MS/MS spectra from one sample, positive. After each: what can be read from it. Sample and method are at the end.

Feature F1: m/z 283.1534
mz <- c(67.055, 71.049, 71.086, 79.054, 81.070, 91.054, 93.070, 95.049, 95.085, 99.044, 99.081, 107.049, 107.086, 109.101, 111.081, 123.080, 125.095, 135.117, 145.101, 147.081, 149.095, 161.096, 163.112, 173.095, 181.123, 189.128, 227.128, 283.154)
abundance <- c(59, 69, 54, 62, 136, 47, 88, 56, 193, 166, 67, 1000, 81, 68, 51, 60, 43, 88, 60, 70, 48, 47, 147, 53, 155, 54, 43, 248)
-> C15H23O5+; most likely C15H22O5 as [M+H]+. No structure assigned. Eluted at 4.7 min.
Peak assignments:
- 67.055: C5H7+
- 71.049: C4H7O+
- 71.086: C5H11+
- 79.054: C6H7+
- 81.070: C6H9+
- 91.054: C7H7+
- 93.070: C7H9+
- 95.049: C6H7O+
- 95.085: C7H11+
- 99.044: C5H7O2+
- 99.081: C6H11O+
- 107.049: C7H7O+
- 107.086: C8H11+
- 109.101: C8H13+
- 111.081: C7H11O+
- 123.080: C8H11O+
- 125.095: C8H13O+
- 135.117: C10H15+
- 145.101: C11H13+
- 147.081: C10H11O+
- 149.095: C10H13O+
- 161.096: C11H13O+
- 163.112: C11H15O+
- 173.095: C12H13O+
- 181.123: C11H17O2+
- 227.128: C12H19O4+ loss of C3H4O
- 283.154: precursor

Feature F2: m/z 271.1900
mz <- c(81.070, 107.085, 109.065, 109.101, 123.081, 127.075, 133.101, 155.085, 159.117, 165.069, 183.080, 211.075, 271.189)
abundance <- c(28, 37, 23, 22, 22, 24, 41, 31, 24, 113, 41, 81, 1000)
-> Best ion formula, uncertain: C15H27O4+. This spectrum alone may not be enough to confirm it. Eluted at 4.6 min.
Peak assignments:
- 81.070: C6H9+
- 107.085: C8H11+
- 109.065: C7H9O+
- 109.101: C8H13+
- 123.081: C8H11O+
- 127.075: C7H11O2+
- 133.101: C10H13+
- 155.085: C12H11+
- 159.117: C12H15+
- 271.189: precursor

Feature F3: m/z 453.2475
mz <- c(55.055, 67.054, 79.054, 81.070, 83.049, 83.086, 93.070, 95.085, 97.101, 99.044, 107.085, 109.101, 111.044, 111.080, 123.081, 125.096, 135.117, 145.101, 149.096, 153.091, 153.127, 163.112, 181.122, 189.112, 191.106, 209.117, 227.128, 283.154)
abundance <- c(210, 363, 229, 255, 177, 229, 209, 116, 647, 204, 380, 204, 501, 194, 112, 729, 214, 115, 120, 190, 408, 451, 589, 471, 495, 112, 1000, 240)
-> The ion at 227.128 would be the monomer if this is a proton-bound dimer. Formula candidates: C24H37O8+, score 0.85. Assuming C24H37O8+: peaks explained: 283.154 C15H23O5+, 227.128 C12H19O4+, 209.117 C12H17O3+, 191.106 C12H15O2+, 189.112 C9H17O4+, 181.122 C11H17O2+, 163.112 C11H15O+, 153.127 C10H17O+, 153.091 C9H13O2+, 149.096 C10H13O+, 145.101 C11H13+, 135.117 C10H15+, 125.096 C8H13O+, 123.081 C8H11O+, 111.080 C7H11O+, 111.044 C6H7O2+, 109.101 C8H13+, 107.085 C8H11+, 99.044 C5H7O2+, 97.101 C7H13+, 95.085 C7H11+, 93.070 C7H9+, 83.086 C6H11+, 83.049 C5H7O+, 81.070 C6H9+, 79.054 C6H7+, 67.054 C5H7+, 55.055 C4H7+. Eluted at 4.7 min.

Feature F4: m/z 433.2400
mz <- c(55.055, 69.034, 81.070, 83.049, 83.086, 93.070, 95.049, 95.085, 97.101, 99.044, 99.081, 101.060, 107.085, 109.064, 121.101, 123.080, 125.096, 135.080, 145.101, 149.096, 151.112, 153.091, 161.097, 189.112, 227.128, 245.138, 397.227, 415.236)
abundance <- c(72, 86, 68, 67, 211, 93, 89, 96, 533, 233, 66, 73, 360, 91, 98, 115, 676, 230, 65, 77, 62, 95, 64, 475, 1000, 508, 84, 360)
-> Best ion formula, uncertain: C21H37O9+. Eluted at 4.6 min.
Peak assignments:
- 55.055: C4H7+
- 69.034: C4H5O+
- 81.070: C6H9+
- 83.049: C5H7O+
- 83.086: C6H11+
- 93.070: C7H9+
- 95.049: C6H7O+
- 95.085: C7H11+
- 97.101: C7H13+
- 99.044: C5H7O2+
- 99.081: C6H11O+
- 101.060: C5H9O2+
- 107.085: C8H11+
- 109.064: C7H9O+
- 121.101: C9H13+
- 123.080: C8H11O+
- 125.096: C8H13O+
- 135.080: C9H11O+
- 145.101: C11H13+
- 149.096: C10H13O+
- 151.112: C10H15O+
- 153.091: C9H13O2+
- 189.112: C9H17O4+
- 227.128: C12H19O4+
- 245.138: C12H21O5+

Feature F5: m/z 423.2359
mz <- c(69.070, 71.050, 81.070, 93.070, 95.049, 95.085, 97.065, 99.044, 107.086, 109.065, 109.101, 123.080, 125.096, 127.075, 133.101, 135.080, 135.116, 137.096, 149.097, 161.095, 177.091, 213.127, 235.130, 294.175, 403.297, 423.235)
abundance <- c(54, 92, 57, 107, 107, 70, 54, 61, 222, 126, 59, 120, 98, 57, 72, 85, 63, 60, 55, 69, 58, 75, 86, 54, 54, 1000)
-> Small ions: 137.096 C9H13O+, 135.116 C10H15+, 135.080 C9H11O+, 133.101 C10H13+, 127.075 C7H11O2+, 125.096 C8H13O+, 123.080 C8H11O+, 109.101 C8H13+, 109.065 C7H9O+, 107.086 C8H11+, 99.044 C5H7O2+, 97.065 C6H9O+, 95.085 C7H11+, 95.049 C6H7O+, 93.070 C7H9+, 81.070 C6H9+, 71.050 C4H7O+, 69.070 C5H9+. Formula candidates: C23H35O7+, score 0.37. Eluted at 4.8 min.

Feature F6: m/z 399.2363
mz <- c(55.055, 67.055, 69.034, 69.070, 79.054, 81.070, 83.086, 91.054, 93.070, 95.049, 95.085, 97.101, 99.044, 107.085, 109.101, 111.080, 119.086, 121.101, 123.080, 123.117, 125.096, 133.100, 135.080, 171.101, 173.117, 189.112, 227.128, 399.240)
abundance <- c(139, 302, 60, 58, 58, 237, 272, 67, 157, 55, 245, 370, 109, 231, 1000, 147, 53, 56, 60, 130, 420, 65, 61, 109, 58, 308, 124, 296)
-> C21H35O7+; most likely C21H34O7 as [M+H]+. No structure assigned. This scan alone may not settle the call. Eluted at 4.7 min.
Peak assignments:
- 55.055: C4H7+
- 67.055: C5H7+
- 69.034: C4H5O+
- 69.070: C5H9+
- 79.054: C6H7+
- 81.070: C6H9+
- 83.086: C6H11+
- 91.054: C7H7+
- 93.070: C7H9+
- 95.049: C6H7O+
- 95.085: C7H11+
- 97.101: C7H13+
- 99.044: C5H7O2+
- 107.085: C8H11+
- 109.101: C8H13+
- 111.080: C7H11O+
- 119.086: C9H11+
- 121.101: C9H13+
- 123.080: C8H11O+
- 123.117: C9H15+
- 125.096: C8H13O+
- 133.100: C10H13+
- 135.080: C9H11O+
- 171.101: C9H15O3+
- 173.117: C9H17O3+
- 189.112: C9H17O4+
- 227.128: C12H19O4+
- 399.240: precursor

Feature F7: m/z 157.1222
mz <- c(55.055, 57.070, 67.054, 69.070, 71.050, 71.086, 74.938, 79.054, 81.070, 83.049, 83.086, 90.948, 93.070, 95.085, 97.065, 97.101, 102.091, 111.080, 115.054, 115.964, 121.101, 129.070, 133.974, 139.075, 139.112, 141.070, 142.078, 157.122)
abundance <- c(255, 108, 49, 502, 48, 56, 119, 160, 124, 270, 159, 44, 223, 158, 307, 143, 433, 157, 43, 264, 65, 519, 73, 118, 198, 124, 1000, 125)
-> C9H17O2+; most likely C9H16O2 as [M+H]+. No structure assigned. Eluted at 4.7 min.
Chance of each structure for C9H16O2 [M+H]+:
- Delta-nonalactone, CCCCC1CCCC(=O)O1, p=0.08
- Allyl hexanoate, C=CCOC(=O)CCCCC, p=0.04
- none of these, p=0.88
Peak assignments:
- 55.055: C4H7+
- 57.070: C4H9+
- 67.054: C5H7+ loss of C4H10O2
- 69.070: C5H9+ loss of C4H8O2
- 71.050: C4H7O+ loss of C5H10O
- 71.086: C5H11+ loss of C4H6O2
- 79.054: C6H7+ loss of C3H10O2
- 81.070: C6H9+ loss of C3H8O2
- 83.049: C5H7O+ loss of C4H10O
- 83.086: C6H11+ loss of C3H6O2
- 93.070: C7H9+ loss of C2H8O2
- 95.085: C7H11+ loss of C2H6O2
- 97.065: C6H9O+ loss of C3H8O
- 97.101: C7H13+ loss of C2H4O2
- 111.080: C7H11O+ loss of C2H6O
- 121.101: C9H13+ loss of 2 H2O
- 139.112: C9H15O+ loss of H2O
- 157.122: precursor

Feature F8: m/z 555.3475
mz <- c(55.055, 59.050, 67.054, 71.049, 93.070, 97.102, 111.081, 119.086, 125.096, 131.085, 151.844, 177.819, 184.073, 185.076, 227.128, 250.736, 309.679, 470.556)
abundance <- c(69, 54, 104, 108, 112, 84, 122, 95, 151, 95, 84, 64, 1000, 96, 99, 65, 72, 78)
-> Small ions: 131.085 C10H11+, 119.086 C9H11+, 111.081 C7H11O+, 97.102 C7H13+, 93.070 C7H9+, 71.049 C4H7O+, 67.054 C5H7+, 59.050 C3H7O+, 55.055 C4H7+. Eluted at 4.7 min.

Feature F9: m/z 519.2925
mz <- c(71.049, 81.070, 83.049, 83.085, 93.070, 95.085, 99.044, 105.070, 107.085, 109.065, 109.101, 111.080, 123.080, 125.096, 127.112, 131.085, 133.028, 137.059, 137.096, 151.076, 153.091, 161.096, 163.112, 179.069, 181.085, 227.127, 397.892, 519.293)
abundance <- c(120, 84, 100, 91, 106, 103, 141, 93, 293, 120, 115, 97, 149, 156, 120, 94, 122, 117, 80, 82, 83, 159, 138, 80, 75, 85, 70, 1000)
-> Best ion formula, uncertain: C27H44NaO8+. This scan alone may not settle the call. Eluted at 4.7 min.
Chance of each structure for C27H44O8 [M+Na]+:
- muristerone a, CC(C)CCC(O)C(C)(O)C1CCC2(O)C3=CC(=O)C4(O)CC(O)C(O)CC4(C)C3C(O)CC12C, p=0.05
- CC(C)(O)CCC(O)C(C)(O)C1CCC2(O)C3=CC(=O)C4(O)CC(O)C(O)CC4(C)C3CCC12C, p=0.04
- Turkesterone, CC(C)(O)CCC(O)C(C)(O)C1CCC2(O)C3=CC(=O)C4CC(O)C(O)CC4(C)C3C(O)CC12C, p=0.04
- none of these, p=0.87
Peak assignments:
- 71.049: C4H7O+
- 81.070: C6H9+
- 83.049: C5H7O+
- 83.085: C6H11+
- 93.070: C7H9+
- 95.085: C7H11+
- 99.044: C5H7O2+
- 105.070: C8H9+
- 107.085: C8H11+
- 109.065: C7H9O+
- 109.101: C8H13+
- 111.080: C7H11O+
- 123.080: C8H11O+
- 125.096: C8H13O+
- 127.112: C8H15O+
- 131.085: C10H11+
- 133.028: C8H5O2+
- 137.059: C8H9O2+
- 137.096: C9H13O+
- 151.076: C9H11O2+
- 153.091: C9H13O2+
- 161.096: C11H13O+
- 163.112: C11H15O+
- 179.069: C10H11O3+
- 181.085: C10H13O3+
- 227.127: C12H19O4+
- 519.293: precursor

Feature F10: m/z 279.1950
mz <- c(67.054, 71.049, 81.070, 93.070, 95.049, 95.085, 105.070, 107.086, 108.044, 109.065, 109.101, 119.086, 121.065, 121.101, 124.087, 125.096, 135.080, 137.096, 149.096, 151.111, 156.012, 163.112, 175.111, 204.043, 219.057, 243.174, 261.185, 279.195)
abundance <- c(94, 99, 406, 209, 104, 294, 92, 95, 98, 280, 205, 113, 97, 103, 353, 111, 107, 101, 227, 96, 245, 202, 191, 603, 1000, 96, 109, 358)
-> C17H27O3+; most likely C17H26O3 as [M+H]+. No structure assigned. Eluted at 4.7 min.
Peak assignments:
- 67.054: C5H7+
- 71.049: C4H7O+
- 81.070: C6H9+
- 93.070: C7H9+
- 95.049: C6H7O+
- 95.085: C7H11+
- 105.070: C8H9+
- 107.086: C8H11+
- 109.065: C7H9O+
- 109.101: C8H13+
- 119.086: C9H11+
- 121.065: C8H9O+
- 121.101: C9H13+
- 125.096: C8H13O+
- 135.080: C9H11O+
- 137.096: C9H13O+
- 149.096: C10H13O+
- 151.111: C10H15O+
- 163.112: C11H15O+
- 175.111: C12H15O+
- 243.174: C17H23O+ loss of 2 H2O
- 261.185: C17H25O2+ loss of H2O
- 279.195: precursor

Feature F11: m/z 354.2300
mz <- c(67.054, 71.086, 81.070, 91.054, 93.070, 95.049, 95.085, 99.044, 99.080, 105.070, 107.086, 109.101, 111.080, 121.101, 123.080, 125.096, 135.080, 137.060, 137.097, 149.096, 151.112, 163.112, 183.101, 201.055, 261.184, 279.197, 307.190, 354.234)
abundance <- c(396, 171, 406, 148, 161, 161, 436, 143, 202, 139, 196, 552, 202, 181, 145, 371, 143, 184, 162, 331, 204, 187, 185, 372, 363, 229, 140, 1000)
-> Small ions: 163.112 C11H15O+, 151.112 C10H15O+, 149.096 C10H13O+, 135.080 C9H11O+, 125.096 C8H13O+, 123.080 C8H11O+, 121.101 C9H13+, 111.080 C7H11O+, 109.101 C8H13+, 107.086 C8H11+, 105.070 C8H9+, 99.080 C6H11O+, 99.044 C5H7O2+, 95.085 C7H11+, 95.049 C6H7O+, 93.070 C7H9+, 91.054 C7H7+, 81.070 C6H9+, 71.086 C5H11+, 67.054 C5H7+. Eluted at 4.7 min.

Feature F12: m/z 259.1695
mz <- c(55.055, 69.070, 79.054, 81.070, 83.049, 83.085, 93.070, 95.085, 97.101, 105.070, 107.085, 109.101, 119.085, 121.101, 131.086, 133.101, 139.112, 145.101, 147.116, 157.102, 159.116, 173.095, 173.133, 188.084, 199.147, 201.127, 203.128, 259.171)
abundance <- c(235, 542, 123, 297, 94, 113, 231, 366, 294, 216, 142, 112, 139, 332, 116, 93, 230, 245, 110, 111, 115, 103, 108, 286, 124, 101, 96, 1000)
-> Formula candidates: C17H23O2+, score 0.71. Assuming C17H23O2+: main product ions: 201.127 C14H17O+, 199.147 C15H19+, 173.133 C13H17+, 173.095 C12H13O+, 159.116 C12H15+, 157.102 C12H13+, 147.116 C11H15+, 145.101 C11H13+, 139.112 C9H15O+, 133.101 C10H13+, 131.086 C10H11+, 121.101 C9H13+, 119.085 C9H11+, 109.101 C8H13+, 107.085 C8H11+, 105.070 C8H9+, 97.101 C7H13+, 95.085 C7H11+, 93.070 C7H9+, 83.085 C6H11+, 83.049 C5H7O+, 81.070 C6H9+, 79.054 C6H7+, 69.070 C5H9+, 55.055 C4H7+. Eluted at 4.7 min.

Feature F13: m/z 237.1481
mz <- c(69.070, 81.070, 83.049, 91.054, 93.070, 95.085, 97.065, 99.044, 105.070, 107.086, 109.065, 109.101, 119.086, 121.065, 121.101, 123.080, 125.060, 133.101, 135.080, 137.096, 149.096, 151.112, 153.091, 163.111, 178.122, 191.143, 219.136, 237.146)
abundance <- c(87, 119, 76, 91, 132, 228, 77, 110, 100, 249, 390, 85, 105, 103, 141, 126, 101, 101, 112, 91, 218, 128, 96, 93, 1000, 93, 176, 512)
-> Small ions: 163.111 C11H15O+, 151.112 C10H15O+, 137.096 C9H13O+, 135.080 C9H11O+, 133.101 C10H13+, 125.060 C7H9O2+, 123.080 C8H11O+, 121.101 C9H13+, 121.065 C8H9O+, 119.086 C9H11+, 109.101 C8H13+, 109.065 C7H9O+, 107.086 C8H11+, 105.070 C8H9+, 99.044 C5H7O2+, 97.065 C6H9O+, 95.085 C7H11+, 93.070 C7H9+, 91.054 C7H7+, 83.049 C5H7O+, 81.070 C6H9+, 69.070 C5H9+. Eluted at 4.7 min.

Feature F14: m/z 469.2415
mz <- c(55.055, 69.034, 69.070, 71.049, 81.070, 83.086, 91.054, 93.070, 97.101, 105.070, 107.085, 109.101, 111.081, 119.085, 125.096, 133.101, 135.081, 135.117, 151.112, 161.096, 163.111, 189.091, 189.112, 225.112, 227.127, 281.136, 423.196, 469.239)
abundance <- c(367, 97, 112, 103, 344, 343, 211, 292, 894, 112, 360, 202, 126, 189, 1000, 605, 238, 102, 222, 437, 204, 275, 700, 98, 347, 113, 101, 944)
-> Formula candidates: C24H37O9+, score 0.74. Assuming C24H37O9+: main product ions: 227.127 C12H19O4+, 225.112 C12H17O4+, 189.112 C9H17O4+, 189.091 C12H13O2+, 163.111 C11H15O+, 161.096 C11H13O+, 151.112 C10H15O+, 135.117 C10H15+, 135.081 C9H11O+, 133.101 C10H13+, 125.096 C8H13O+, 119.085 C9H11+, 111.081 C7H11O+, 109.101 C8H13+, 107.085 C8H11+, 105.070 C8H9+, 97.101 C7H13+, 93.070 C7H9+, 91.054 C7H7+, 83.086 C6H11+, 81.070 C6H9+, 71.049 C4H7O+, 69.070 C5H9+, 69.034 C4H5O+, 55.055 C4H7+. Eluted at 4.8 min.

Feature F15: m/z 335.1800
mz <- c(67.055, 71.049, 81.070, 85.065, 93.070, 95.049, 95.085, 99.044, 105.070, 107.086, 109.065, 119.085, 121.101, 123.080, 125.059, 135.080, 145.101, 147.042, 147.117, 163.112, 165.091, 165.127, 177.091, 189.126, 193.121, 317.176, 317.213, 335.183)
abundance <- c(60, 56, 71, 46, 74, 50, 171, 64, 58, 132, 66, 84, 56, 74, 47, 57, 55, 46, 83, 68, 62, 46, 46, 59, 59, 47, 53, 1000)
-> Small ions: 163.112 C11H15O+, 147.117 C11H15+, 145.101 C11H13+, 125.059 C7H9O2+, 123.080 C8H11O+, 121.101 C9H13+, 119.085 C9H11+, 109.065 C7H9O+, 107.086 C8H11+, 105.070 C8H9+, 95.085 C7H11+, 95.049 C6H7O+, 93.070 C7H9+, 85.065 C5H9O+, 81.070 C6H9+, 71.049 C4H7O+, 67.055 C5H7+. Formula candidates: C14H27N2O7+, score 0.13. Eluted at 4.7 min.

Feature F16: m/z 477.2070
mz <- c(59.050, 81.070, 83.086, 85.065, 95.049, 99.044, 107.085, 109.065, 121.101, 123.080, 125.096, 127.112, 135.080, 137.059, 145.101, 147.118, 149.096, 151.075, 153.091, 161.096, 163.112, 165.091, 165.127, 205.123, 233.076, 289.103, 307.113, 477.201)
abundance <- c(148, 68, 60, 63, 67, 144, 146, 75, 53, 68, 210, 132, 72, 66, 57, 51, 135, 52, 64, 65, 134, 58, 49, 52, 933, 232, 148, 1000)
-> Formula candidates: C20H33N2O11+, score 0.71. Assuming C20H33N2O11+: main product ions: 307.113 C11H19N2O8+, 289.103 C11H17N2O7+, 233.076 C8H13N2O6+, 205.123 C13H17O2+, 165.127 C11H17O+, 165.091 C10H13O2+, 163.112 C11H15O+, 161.096 C11H13O+, 153.091 C9H13O2+, 151.075 C9H11O2+, 149.096 C10H13O+, 145.101 C11H13+, 137.059 C8H9O2+, 135.080 C9H11O+, 127.112 C8H15O+, 125.096 C8H13O+, 123.080 C8H11O+, 121.101 C9H13+, 109.065 C7H9O+, 107.085 C8H11+, 99.044 C5H7O2+, 95.049 C6H7O+, 85.065 C5H9O+, 83.086 C6H11+, 81.070 C6H9+, 59.050 C3H7O+. Eluted at 4.6 min.

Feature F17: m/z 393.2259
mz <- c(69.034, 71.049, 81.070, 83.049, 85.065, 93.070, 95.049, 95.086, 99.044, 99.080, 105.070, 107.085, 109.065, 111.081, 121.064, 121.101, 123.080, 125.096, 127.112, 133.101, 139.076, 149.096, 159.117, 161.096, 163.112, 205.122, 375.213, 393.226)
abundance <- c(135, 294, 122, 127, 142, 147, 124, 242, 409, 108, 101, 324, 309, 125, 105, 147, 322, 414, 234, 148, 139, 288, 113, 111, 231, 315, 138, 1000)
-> Best ion formula, uncertain: C20H34NaO6+. Eluted at 4.7 min.
Peak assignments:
- 69.034: C4H5O+
- 71.049: C4H7O+
- 81.070: C6H9+
- 83.049: C5H7O+
- 85.065: C5H9O+
- 93.070: C7H9+
- 95.049: C6H7O+
- 95.086: C7H11+
- 99.044: C5H7O2+
- 99.080: C6H11O+
- 105.070: C8H9+
- 107.085: C8H11+
- 109.065: C7H9O+
- 111.081: C7H11O+
- 121.064: C8H9O+
- 121.101: C9H13+
- 123.080: C8H11O+
- 125.096: C8H13O+
- 127.112: C8H15O+
- 133.101: C10H13+
- 139.076: C8H11O2+
- 149.096: C10H13O+
- 159.117: C12H15+
- 161.096: C11H13O+
- 163.112: C11H15O+
- 205.122: C13H17O2+
- 375.213: C20H32NaO5+ loss of H2O
- 393.226: precursor

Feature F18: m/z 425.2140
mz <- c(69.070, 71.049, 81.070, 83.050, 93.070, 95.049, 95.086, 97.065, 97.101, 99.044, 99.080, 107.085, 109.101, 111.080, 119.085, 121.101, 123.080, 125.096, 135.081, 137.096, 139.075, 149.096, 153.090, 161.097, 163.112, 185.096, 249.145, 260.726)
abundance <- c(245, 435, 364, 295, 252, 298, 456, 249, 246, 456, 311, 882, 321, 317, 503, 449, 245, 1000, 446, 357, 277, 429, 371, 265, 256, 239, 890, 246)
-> Small ions: 163.112 C11H15O+, 137.096 C9H13O+, 135.081 C9H11O+, 125.096 C8H13O+, 123.080 C8H11O+, 121.101 C9H13+, 119.085 C9H11+, 111.080 C7H11O+, 109.101 C8H13+, 107.085 C8H11+, 99.080 C6H11O+, 99.044 C5H7O2+, 97.101 C7H13+, 97.065 C6H9O+, 95.086 C7H11+, 95.049 C6H7O+, 93.070 C7H9+, 83.050 C5H7O+, 81.070 C6H9+, 71.049 C4H7O+, 69.070 C5H9+. Formula candidates: C20H34NaO8+, score 0.15. Eluted at 4.7 min.

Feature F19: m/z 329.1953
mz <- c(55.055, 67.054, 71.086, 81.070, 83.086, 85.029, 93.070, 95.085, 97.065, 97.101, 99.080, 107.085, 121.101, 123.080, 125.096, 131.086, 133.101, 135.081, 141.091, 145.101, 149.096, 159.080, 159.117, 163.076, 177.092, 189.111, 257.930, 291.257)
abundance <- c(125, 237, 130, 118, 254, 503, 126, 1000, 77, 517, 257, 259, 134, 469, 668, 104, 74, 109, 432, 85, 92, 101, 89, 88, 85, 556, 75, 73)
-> C17H29O6+; most likely C17H28O6 as [M+H]+. No structure assigned. Eluted at 4.7 min.
Peak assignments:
- 55.055: C4H7+
- 67.054: C5H7+
- 71.086: C5H11+
- 81.070: C6H9+
- 83.086: C6H11+
- 85.029: C4H5O2+
- 93.070: C7H9+
- 95.085: C7H11+
- 97.065: C6H9O+
- 97.101: C7H13+
- 99.080: C6H11O+
- 107.085: C8H11+
- 121.101: C9H13+
- 123.080: C8H11O+
- 125.096: C8H13O+
- 131.086: C10H11+
- 133.101: C10H13+
- 135.081: C9H11O+
- 141.091: C8H13O2+
- 145.101: C11H13+
- 149.096: C10H13O+
- 159.080: C11H11O+
- 159.117: C12H15+
- 163.076: C10H11O2+
- 177.092: C11H13O2+
- 189.111: C9H17O4+

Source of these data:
Sample origin: Homo sapiens
Mass spectrometer: Q Exactive
Study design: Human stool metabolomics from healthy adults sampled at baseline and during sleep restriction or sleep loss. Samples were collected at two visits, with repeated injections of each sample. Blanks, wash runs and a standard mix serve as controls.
Sample metadata: extract: ethanol-water (9:1); method: C18 reverse phase, positive mode, Q Exactive; treatment: sleep restriction/sleep loss; time: visit 1; material: stool
Title: ONR Primary - Stool
